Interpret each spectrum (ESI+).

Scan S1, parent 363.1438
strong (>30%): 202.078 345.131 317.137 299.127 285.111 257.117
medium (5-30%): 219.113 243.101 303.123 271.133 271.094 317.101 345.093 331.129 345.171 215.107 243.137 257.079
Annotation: Losses from the precursor: CH2O2 to 317.137, C2H6O to 317.101, C2H4O2 to 303.123, CH2O2 + H2O to 299.127. Formula: undetermined. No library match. It comes off at 4.6 min.

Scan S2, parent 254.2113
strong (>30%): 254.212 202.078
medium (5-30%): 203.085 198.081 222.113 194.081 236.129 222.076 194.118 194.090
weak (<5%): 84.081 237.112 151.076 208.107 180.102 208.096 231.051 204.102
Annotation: By mass alone: 84.081 C5H10N+. Formula: undetermined. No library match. It comes off at 4.6 min.

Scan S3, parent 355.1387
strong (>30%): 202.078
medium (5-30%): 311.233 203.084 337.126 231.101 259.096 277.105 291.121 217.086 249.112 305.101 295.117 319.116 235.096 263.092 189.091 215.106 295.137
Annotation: Losses from the precursor: 2 H2O to 319.116, C2H4O2 to 295.117, CH2O2 + H2O to 291.121. Ranked ion formulas (unconfirmed): C17H23O8+ (score 0.83, explains 56%). The first would be C17H22O8 as [M+H]+. Assuming C17H23O8+: assigned ions: 259.096 C15H15O4+, 231.101 C14H15O3+, 217.086 C13H13O3+. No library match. It comes off at 4.7 min.

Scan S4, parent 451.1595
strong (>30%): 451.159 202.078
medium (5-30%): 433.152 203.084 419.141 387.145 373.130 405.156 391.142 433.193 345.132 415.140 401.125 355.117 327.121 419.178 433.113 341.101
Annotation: The ion is C22H27O10+. It comes off at 4.7 min.

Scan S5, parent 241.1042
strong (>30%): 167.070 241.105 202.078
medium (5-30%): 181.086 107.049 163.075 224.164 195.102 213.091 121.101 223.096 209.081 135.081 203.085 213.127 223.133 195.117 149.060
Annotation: Ion formula probably C10H18NaO5+. This ion alone may not settle the call. It comes off at 4.8 min.

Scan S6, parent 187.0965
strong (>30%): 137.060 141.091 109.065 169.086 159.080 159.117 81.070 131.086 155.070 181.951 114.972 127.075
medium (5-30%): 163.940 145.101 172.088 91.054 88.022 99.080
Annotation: Losses from the precursor: H2O to 169.086, CH4O to 155.070, CH2O2 to 141.091, C2H4O2 to 127.075. Assigned ions: 141.091 C8H13O2+, 137.060 C8H9O2+, 109.065 C7H9O+. C9H15O4+; most likely C9H14O4 as [M+H]+. No structure assigned. It comes off at 4.8 min.

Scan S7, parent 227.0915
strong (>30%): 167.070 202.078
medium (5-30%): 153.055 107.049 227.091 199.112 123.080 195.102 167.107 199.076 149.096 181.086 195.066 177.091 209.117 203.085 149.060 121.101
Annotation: Losses from the precursor: C2H4O2 to 167.070. C11H15O5+; most likely C11H14O5 as [M+H]+. No structure assigned. It comes off at 4.8 min.

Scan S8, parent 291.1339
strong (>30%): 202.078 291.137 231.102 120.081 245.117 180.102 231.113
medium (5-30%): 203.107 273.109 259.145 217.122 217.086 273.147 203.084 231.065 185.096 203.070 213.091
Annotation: Losses from the precursor: C2H4O2 to 231.113. The ion is C15H19N2O4+. It comes off at 4.8 min.
Structure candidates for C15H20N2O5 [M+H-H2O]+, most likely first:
- COC(=O)C(Cc1ccccc1)NC(=O)C(N)CCC(=O)O (14%)
- none of these (86%)

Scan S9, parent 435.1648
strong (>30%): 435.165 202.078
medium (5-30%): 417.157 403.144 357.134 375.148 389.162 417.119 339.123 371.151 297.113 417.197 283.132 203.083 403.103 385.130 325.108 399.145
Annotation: The ion is C22H27O9+. It comes off at 4.9 min.

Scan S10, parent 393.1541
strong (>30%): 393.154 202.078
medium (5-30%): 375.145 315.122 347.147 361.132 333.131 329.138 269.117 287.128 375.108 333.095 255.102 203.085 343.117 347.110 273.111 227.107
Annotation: Losses from the precursor: CH2O2 + H2O to 329.138. Fragment formulas: 343.117 C19H19O6+, 329.138 C19H21O5+, 315.122 C18H19O5+, 287.128 C17H19O4+, 269.117 C17H17O3+, 255.102 C16H15O3+. C20H25O8+; most likely C20H24O8 as [M+H]+. No structure assigned. It comes off at 4.9 min.

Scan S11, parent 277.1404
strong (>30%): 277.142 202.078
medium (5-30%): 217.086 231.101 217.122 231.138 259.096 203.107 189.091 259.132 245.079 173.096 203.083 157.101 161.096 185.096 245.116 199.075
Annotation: Formula: undetermined. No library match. It comes off at 4.9 min.

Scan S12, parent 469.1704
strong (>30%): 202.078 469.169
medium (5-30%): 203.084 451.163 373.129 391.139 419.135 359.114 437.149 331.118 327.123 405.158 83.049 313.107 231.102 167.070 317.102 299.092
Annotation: Ion formula probably C22H29O11+. It comes off at 5.0 min.

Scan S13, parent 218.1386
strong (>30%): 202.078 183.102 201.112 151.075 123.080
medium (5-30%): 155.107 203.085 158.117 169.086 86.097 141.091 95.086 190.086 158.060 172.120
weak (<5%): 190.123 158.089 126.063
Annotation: Losses from the precursor: NH3 to 201.112, H2O + NH3 to 183.102, C2H4O2 to 158.117. The ion is C10H20NO4+. It comes off at 5.2 min.

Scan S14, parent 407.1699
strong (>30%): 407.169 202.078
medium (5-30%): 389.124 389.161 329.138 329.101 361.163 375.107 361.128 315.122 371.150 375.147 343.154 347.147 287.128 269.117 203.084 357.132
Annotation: Losses from the precursor: 2 H2O to 371.150, CH2O2 to 361.163, C2H6O to 361.128, CH2O2 + H2O to 343.154. C21H27O8+; most likely C21H26O8 as [M+H]+. No structure assigned. It comes off at 5.3 min.

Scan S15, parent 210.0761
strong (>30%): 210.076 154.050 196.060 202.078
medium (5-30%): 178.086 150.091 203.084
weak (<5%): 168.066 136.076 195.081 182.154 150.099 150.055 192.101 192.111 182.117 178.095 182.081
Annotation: Peaks explained: 196.060 C9H10NO4+, 168.066 C8H10NO3+, 154.050 C7H8NO3+. Ion formula probably C10H12NO4+. It comes off at 5.3 min.

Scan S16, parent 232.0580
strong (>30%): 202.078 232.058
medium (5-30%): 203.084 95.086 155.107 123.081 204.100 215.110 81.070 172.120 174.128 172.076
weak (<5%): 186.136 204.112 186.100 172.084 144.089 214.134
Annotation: Ion formula probably C10H11NNaO4+. This ion alone may not settle the call. It comes off at 5.3 min.

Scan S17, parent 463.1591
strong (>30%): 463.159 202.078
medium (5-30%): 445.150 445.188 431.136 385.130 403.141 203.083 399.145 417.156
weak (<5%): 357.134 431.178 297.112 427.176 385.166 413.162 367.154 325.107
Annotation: Formula: undetermined. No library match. It comes off at 5.3 min.

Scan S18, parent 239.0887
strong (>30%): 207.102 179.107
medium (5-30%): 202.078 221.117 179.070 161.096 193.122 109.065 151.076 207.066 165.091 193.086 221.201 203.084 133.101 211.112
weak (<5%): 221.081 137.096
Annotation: By mass alone: 109.065 C7H9O+. Formula: undetermined. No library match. It comes off at 5.4 min.

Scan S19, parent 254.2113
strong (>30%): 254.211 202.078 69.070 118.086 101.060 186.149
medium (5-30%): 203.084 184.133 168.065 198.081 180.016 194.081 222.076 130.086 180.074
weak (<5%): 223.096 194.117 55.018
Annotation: Losses from the precursor: C5H8 to 186.149. By mass alone: 130.086 C6H12NO2+, 118.086 C5H12NO2+, 101.060 C5H9O2+, 69.070 C5H9+, 55.018 C3H3O+. Formula: undetermined. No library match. It comes off at 5.4 min.

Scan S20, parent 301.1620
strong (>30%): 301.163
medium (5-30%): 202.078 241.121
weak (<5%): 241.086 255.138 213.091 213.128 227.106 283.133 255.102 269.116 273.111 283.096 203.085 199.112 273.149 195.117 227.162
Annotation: Losses from the precursor: C2H2O3 to 227.162. Formula: undetermined. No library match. It comes off at 5.4 min.

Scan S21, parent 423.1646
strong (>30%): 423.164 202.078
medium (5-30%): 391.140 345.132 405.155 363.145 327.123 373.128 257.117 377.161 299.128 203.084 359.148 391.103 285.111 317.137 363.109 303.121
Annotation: Losses from the precursor: CH2O2 + H2O to 359.148. C21H27O9+; most likely C21H26O9 as [M+H]+. No structure assigned. It comes off at 5.5 min.

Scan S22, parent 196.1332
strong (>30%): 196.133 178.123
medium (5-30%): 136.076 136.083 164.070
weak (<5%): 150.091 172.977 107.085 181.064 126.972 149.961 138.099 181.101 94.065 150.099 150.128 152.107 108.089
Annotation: Losses from the precursor: H2O to 178.123. The ion is C11H18NO2+. A better scan would help confirm this. It comes off at 5.6 min.

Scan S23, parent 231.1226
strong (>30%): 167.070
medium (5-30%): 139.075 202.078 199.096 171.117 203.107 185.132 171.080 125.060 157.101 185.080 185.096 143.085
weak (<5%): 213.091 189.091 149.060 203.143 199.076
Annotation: Losses from the precursor: CH4O to 199.096. C11H19O5+; most likely C11H18O5 as [M+H]+. No structure assigned. A better scan would help confirm this. It comes off at 5.7 min.
Structure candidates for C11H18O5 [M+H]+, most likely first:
- dimethyl 4-oxononanedioate, COC(=O)CCCCC(=O)CCC(=O)OC (16%)
- none of these (84%)

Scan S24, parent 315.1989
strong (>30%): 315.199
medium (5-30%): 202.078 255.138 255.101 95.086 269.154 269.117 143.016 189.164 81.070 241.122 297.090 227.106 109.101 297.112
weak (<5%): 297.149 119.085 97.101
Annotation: By mass alone: 109.101 C8H13+, 97.101 C7H13+, 95.086 C7H11+, 81.070 C6H9+. Formula: undetermined. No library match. It comes off at 5.7 min.

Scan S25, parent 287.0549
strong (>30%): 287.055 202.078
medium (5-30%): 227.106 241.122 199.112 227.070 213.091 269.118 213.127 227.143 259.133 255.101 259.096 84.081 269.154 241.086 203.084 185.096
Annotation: By mass alone: 84.081 C5H10N+. Commonly read as 84.081 (lysine or pipecolate immonium), though other structures fit. Formula: undetermined. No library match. It comes off at 5.7 min.

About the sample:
Listed for the study as a whole: Synechococcus, environmental samples
Instrument: Orbitrap Exploris 480
Preparation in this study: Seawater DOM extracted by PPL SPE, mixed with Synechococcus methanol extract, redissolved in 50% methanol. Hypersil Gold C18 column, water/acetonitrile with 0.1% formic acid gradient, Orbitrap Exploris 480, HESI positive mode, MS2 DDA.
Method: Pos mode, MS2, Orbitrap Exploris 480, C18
Material: DOM extract with medium algal extract (15 ug)
Project: DOM Interlab Ring Trial LCMS - Lab 26
Accession: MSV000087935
